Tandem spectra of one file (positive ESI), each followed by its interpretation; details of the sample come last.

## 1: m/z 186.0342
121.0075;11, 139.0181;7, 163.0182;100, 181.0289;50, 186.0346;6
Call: Reads as metal adduct ion. Confidence 0.63. Observed at 5.9 min.

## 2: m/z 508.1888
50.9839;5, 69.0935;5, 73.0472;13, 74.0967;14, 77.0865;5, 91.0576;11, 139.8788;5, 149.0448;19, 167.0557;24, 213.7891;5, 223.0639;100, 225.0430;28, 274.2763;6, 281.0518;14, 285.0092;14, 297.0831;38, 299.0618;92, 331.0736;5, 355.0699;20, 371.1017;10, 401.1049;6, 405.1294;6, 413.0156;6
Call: Unassigned. Observed at 11.6 min.

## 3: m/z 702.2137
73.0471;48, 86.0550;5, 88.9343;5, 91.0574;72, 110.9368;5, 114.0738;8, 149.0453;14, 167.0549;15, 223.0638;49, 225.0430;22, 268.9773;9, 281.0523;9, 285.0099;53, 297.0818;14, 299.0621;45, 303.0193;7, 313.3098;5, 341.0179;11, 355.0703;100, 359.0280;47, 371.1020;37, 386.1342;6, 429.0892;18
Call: Reads as siloxane background ion. Confidence 0.95. Observed at 12.6 min.

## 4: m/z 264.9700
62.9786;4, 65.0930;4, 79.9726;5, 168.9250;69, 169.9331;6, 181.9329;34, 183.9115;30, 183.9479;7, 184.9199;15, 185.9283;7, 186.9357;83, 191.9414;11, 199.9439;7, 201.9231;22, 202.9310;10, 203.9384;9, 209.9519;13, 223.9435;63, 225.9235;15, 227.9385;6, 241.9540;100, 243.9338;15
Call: Reads as inorganic or metal-containing ion. Confidence 0.80. Observed at 0.7 min.

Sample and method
Instrument: Q Exactive
Sample: run type: blank; method: reverse phase C18, positive mode, Q Exactive
Dataset: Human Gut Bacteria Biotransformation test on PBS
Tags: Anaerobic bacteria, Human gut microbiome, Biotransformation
